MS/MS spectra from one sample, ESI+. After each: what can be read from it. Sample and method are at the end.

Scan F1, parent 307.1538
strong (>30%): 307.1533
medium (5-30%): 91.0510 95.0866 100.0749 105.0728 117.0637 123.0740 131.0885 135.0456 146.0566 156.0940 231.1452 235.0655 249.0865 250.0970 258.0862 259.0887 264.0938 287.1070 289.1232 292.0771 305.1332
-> Tentative composition C12H23N2O7+. This spectrum alone may not be enough to confirm it. RT 163 s.

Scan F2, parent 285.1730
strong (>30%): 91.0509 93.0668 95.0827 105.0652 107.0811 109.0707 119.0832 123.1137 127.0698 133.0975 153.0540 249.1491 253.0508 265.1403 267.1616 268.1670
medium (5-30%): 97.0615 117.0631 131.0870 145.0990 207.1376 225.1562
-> Neutral losses: H2O to 267.1616, 2 H2O to 249.1491. No formula scored well. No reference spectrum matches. RT 162 s.

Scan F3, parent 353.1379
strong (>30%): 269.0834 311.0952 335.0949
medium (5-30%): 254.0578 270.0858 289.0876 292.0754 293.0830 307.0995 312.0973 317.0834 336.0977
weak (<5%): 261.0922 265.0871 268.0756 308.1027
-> Tentative composition C21H21O5+. This scan alone may not settle the call. Much of the strong signal is not assigned to this ion. RT 160 s.

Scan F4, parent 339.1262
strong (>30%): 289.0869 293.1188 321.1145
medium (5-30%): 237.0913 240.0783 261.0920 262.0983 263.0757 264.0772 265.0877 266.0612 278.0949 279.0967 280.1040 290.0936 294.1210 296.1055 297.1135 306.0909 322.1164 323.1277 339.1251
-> Neutral losses: H2O to 321.1145, C2H2O to 297.1135, CH2O2 to 293.1188. Likely formula C20H18O5 ([M+H]+, ion C20H19O5+). RT 123 s.
Ranked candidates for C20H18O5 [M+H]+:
  0.04 COc1cccc2c1C1Oc3ccc4c(c3C2O1)C(=O)CC(C)(O)C4
  0.03 12-deoxo-12-hydroxy-8-O-methyltetrangomycin, COc1cccc2c1C(=O)c1ccc3c(c1C2O)C(=O)CC(C)(O)C3
  0.03 Donghaecyclinone A, COc1cccc2c1C1Oc3ccc4c(c3C2O1)C(=O)CC(C)C4O
  0.90 other

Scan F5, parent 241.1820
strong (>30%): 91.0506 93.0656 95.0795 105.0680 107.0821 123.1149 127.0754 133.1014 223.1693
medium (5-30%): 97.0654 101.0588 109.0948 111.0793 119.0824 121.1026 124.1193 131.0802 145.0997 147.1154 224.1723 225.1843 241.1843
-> Neutral losses: H2O to 223.1693. Tentative composition C14H25O3+. RT 140 s.

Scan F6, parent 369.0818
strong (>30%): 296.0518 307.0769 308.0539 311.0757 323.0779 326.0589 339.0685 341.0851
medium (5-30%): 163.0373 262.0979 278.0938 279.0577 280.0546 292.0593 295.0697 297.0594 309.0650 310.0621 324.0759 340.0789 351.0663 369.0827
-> Neutral losses: H2O to 351.0663, CO to 341.0851, CH2O to 339.0685. No formula scored well. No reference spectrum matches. RT 165 s.

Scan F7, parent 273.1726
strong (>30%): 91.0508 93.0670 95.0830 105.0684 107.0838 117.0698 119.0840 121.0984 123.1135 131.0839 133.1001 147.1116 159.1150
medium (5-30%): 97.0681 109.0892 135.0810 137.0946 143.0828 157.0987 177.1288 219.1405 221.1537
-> Neutral losses: 3 H2O to 219.1405. No formula scored well. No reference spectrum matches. RT 121 s.

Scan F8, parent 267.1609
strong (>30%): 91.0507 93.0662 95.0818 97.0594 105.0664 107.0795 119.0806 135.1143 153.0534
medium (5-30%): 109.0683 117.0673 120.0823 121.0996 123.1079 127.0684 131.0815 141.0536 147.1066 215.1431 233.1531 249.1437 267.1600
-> Neutral losses: C6H10O4 to 121.0996. No formula scored well. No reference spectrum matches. RT 152 s.

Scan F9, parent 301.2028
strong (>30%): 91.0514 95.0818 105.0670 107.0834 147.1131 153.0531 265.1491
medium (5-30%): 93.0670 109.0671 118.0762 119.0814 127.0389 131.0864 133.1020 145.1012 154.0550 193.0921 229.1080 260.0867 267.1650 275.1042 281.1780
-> Tentative composition C16H29O5+. This spectrum alone may not be enough to confirm it. Much of the strong signal is not assigned to this ion. RT 158 s.

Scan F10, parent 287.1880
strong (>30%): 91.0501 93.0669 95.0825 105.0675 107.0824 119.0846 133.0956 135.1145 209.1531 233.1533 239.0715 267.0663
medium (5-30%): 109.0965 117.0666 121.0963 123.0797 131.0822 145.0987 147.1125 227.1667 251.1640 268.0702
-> Neutral losses: 2 H2O to 251.1640, 3 H2O to 233.1533, C2H4O2 to 227.1667. No formula scored well. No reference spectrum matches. RT 136 s.

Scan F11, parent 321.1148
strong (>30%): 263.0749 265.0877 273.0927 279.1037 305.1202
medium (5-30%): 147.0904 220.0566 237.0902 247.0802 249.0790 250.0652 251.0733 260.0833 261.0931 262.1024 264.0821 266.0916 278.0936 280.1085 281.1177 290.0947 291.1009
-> Neutral losses: CH2O to 291.1009, C2H2O to 279.1037, C2H4O2 to 261.0931. Tentative composition C20H17O4+. Possibly formed in the source. RT 115 s.

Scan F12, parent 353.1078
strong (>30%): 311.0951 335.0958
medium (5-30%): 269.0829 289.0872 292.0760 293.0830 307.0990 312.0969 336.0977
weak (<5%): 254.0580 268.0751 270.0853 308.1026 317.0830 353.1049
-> Neutral losses: H2O to 335.0958, C2H2O to 311.0951, CH2O2 to 307.0990, C2H4O2 to 293.0830. Composition C20H17O6+; not identified further. RT 162 s.

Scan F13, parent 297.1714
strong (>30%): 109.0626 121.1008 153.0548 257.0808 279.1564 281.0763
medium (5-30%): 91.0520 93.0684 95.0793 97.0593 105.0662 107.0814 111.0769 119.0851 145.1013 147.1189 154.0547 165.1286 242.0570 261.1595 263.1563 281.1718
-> Neutral losses: C5H8O4 to 165.1286. Tentative composition C16H25O5+. Much of the strong signal is not assigned to this ion. RT 167 s.

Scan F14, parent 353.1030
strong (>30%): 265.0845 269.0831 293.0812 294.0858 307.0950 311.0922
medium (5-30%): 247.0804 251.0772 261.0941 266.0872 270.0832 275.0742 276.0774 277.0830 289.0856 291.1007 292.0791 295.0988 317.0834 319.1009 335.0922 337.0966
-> Neutral losses: H2O to 335.0922, C2H2O to 311.0922, CH2O2 to 307.0950, C2H4O2 to 293.0812. [M+H]+ of C20H16O6; a weak lead is COc1cccc2c1C(=O)c1c(O)cc3c(c1C2=O)C(=O)CC(C)(O)C3 or something close to it. RT 115 s.
Ranked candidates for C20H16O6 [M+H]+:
  0.10 COc1cccc2c1C(=O)c1c(O)cc3c(c1C2=O)C(=O)CC(C)(O)C3
  0.90 other

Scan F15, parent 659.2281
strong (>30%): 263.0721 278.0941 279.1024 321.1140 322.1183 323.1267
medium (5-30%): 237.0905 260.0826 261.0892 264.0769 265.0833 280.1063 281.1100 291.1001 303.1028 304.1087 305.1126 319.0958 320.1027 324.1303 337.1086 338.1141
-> Ranked ion formulas (unconfirmed): C23H39N4O18+ 0.10. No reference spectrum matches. RT 148 s.

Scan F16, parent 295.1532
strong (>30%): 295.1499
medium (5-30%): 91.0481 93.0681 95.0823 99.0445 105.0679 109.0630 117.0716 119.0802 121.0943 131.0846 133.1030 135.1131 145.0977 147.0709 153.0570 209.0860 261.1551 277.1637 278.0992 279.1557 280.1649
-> By mass alone: 119.0802 C4H11N2O2+. No formula scored well. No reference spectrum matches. RT 122 s.

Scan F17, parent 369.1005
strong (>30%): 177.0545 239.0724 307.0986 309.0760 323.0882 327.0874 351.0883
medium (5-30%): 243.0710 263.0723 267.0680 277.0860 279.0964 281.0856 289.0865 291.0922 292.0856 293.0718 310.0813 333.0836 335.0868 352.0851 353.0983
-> Neutral losses: H2O to 351.0883, C2H2O to 327.0874, C2H4O2 to 309.0760. Tentative composition C20H17O7+. RT 145 s.

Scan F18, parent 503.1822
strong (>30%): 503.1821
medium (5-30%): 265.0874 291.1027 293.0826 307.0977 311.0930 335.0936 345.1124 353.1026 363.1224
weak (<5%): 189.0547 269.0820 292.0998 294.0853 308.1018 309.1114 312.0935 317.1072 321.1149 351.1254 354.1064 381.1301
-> Probably not a sample metabolite as such: iron adduct ion, FeC18H39O12+. RT 111 s.

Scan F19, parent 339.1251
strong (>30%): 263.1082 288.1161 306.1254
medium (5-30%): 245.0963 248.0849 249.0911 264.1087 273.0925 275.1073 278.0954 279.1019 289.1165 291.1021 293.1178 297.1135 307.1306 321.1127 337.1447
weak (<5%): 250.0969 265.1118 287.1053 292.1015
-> Neutral losses: H2O to 321.1127. Likely formula C20H18O5 ([M+H]+, ion C20H19O5+). RT 168 s.

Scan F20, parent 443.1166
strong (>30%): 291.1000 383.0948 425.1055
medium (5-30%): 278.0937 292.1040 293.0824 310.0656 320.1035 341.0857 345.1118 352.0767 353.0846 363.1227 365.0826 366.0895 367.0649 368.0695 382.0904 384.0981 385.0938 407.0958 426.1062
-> Neutral losses: H2O to 425.1055, C2H4O2 to 383.0948. Ranked ion formulas (unconfirmed): C21H24NaO7S+ 0.65; C25H20N2O4P+ 0.18. If right, neutral C21H24O7S, [M+Na]+. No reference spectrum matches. RT 151 s.

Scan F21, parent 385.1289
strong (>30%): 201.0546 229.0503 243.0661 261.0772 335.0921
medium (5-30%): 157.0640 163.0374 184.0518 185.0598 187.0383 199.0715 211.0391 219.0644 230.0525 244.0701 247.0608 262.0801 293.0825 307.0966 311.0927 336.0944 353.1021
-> Neutral losses: CH4O to 353.1021. Likely formula C21H20O7 ([M+H]+, ion C21H21O7+). RT 166 s.

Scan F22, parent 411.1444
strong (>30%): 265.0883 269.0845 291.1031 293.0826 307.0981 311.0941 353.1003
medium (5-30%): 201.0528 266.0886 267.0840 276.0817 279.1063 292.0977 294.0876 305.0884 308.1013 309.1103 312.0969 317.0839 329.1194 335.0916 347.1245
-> Neutral losses: CH2O2 + H2O to 347.1245. Likely formula C23H22O7 ([M+H]+, ion C23H23O7+). RT 128 s.

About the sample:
Sample origin: Streptomyces sp. QL37
Instrument: microTOF LC
Preparation in this study: Culture extracts diluted 1:10 and analysed by microTOF LC-MS; media controls diluted 1:10 or 1:100.
Study design: Extracts of Streptomyces sp. QL37 wild type, lug gene mutants and strains with lug genes expressed from an ermE promoter were grown on MM and R5 media and analysed alongside media controls and a lugdunomycin standard. The design tests the role of lug genes in lugdunomycin production.
Genotype: empty vector pSET152
Medium: minimal medium (MM)
Project: Streptomyces species QL37 standards
Keywords: standards, pure compounds
